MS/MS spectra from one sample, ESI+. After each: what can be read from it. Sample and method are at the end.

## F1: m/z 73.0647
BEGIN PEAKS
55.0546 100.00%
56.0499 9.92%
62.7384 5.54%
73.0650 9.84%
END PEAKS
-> Ion C4H9O+, likely [M+H]+ of C4H8O; structure open. Confidence 0.97. Elutes at 14.9 min.
Candidates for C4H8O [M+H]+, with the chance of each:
- Butanone, CCC(C)=O 0.23
- 2-methylpropanal, CC(C)C=O 0.13
- Tetrahydrofuran, C1CCOC1 0.07
- 3-Buten-1-ol, C=CCCO 0.06
- Cyclobutanol, OC1CCC1 0.03
- not listed 0.48
Peaks:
- 73.0650 precursor
- 55.0546 C4H7+ loss of H2O

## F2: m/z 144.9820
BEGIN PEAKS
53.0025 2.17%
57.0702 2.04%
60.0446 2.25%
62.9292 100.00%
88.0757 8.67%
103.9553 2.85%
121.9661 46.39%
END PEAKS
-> Likely inorganic or metal-containing ion. Confidence 0.80. Elutes at 14.9 min.

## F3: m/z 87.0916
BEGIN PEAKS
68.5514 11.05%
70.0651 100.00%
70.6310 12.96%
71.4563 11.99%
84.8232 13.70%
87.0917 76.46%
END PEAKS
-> Ion C4H11N2+, likely [M+H]+ of C4H10N2; structure open. A better scan would help confirm this. Confidence 0.81. Elutes at 14.9 min.
Peaks:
- 87.0917 precursor
- 70.0651 C4H8N+ loss of NH3

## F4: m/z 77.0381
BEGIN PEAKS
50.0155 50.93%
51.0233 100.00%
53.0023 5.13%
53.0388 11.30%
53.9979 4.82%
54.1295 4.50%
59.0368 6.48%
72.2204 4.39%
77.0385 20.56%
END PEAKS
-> Composition C6H5+; not identified further. May be an in-source fragment. Confidence 0.97. Elutes at 14.9 min.
Peaks:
- 77.0385 precursor
- 51.0233 C4H3+ loss of C2H2
- 50.0155 C4H2+•

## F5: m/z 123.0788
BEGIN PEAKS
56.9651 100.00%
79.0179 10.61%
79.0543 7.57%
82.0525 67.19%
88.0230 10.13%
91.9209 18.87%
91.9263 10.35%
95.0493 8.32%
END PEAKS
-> Low-mass fragments fit 95.0493 C6H7O+, 79.0543 C6H7+, 79.0179 C5H3O+. Elutes at 14.9 min.

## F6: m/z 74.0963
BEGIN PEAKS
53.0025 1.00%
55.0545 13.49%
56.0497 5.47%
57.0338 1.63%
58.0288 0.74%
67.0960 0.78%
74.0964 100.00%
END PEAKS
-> Tentative composition C4H12N+. Elutes at 14.9 min.

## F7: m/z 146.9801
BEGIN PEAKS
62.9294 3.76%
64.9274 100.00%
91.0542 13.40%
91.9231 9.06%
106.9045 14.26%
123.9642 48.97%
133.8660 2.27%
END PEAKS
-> Likely inorganic or metal-containing ion. Confidence 0.80. Elutes at 15.0 min.

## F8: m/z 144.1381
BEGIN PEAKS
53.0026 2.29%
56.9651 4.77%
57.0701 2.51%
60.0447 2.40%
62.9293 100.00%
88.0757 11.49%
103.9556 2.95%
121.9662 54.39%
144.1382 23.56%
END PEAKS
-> Tentative composition C8H18NO+. This spectrum alone may not be enough to confirm it. Some main peaks are unassigned, so the spectrum may be mixed. Elutes at 15.0 min.

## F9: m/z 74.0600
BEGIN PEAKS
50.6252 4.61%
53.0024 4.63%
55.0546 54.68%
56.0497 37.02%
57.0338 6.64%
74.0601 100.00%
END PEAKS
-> Ion C3H8NO+, likely [M+H]+ of C3H7NO; structure open. Elutes at 15.0 min.

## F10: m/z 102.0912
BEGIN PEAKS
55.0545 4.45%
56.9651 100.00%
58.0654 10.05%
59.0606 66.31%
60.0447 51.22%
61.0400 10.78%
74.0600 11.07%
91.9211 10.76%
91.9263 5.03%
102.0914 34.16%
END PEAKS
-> Composition C5H12NO+; not identified further. Some main peaks are unassigned, so the spectrum may be mixed. Elutes at 15.0 min.

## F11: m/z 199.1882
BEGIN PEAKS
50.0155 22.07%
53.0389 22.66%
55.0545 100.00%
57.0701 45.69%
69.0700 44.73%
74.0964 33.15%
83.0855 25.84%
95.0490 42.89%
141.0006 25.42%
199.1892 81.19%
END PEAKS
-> Ion C12H24NO+, likely [M+H]+ of C12H23NO; structure open. What was isolated is the M+1 isotope of that ion. Confidence 0.92. Elutes at 15.0 min.

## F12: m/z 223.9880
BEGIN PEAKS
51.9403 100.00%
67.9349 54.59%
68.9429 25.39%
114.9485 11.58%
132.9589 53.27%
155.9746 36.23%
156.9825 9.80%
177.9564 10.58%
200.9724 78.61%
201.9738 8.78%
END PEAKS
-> Likely inorganic or metal-containing ion. Confidence 0.80. Elutes at 15.0 min.

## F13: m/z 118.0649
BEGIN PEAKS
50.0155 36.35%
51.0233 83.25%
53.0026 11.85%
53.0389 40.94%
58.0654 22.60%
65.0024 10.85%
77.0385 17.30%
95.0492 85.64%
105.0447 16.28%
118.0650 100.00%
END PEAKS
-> Composition C8H8N+; not identified further. Confidence 0.99. Elutes at 15.0 min.
Peaks:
- 118.0650 precursor
- 77.0385 C6H5+ loss of C2H3N
- 53.0389 C4H5+ loss of C4H3N
- 51.0233 C4H3+ loss of C4H5N
- 50.0155 C4H2+•

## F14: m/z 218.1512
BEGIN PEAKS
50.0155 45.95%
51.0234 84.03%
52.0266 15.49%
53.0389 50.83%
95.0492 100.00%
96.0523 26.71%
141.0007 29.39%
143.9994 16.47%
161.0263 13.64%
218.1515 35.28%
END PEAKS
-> Ion C12H21NNaO+, likely [M+Na]+ of C12H21NO; structure open. Another ion of the same compound would help confirm this. Confidence 0.70. Elutes at 15.0 min.
Peaks:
- 218.1515 precursor
- 95.0492 C6H7O+ loss of C6H14NNa
- 53.0389 C4H5+ loss of C8H16NNaO
- 51.0234 C4H3+ loss of C8H18NNaO
- 50.0155 C4H2+•

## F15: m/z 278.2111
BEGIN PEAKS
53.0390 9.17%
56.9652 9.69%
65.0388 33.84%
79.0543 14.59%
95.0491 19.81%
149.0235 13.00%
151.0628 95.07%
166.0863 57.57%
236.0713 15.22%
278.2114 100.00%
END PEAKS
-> [M+H]+ of C17H27NO2, probably 2-Ethylhexyl 4-(dimethylamino)benzoate, CCCCC(CC)COC(=O)c1ccc(N(C)C)cc1. Likely class: Benzene and substituted derivatives. Confidence 0.89. Elutes at 15.0 min.
Candidates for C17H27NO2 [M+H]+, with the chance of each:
- 2-Ethylhexyl 4-(dimethylamino)benzoate, CCCCC(CC)COC(=O)c1ccc(N(C)C)cc1 0.89
- not listed 0.11
Peaks:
- 278.2114 precursor
- 166.0863 C9H12NO2+ (*OC(=O)c1ccc(N(C)C)cc1)
- 151.0628 C8H9NO2+•
- 95.0491 C6H7O+ loss of C11H21NO
- 79.0543 C6H7+ loss of C11H21NO2
- 65.0388 C5H5+
- 53.0390 C4H5+

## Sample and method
Organism: Homo sapiens
Acquired on: Q Exactive
Study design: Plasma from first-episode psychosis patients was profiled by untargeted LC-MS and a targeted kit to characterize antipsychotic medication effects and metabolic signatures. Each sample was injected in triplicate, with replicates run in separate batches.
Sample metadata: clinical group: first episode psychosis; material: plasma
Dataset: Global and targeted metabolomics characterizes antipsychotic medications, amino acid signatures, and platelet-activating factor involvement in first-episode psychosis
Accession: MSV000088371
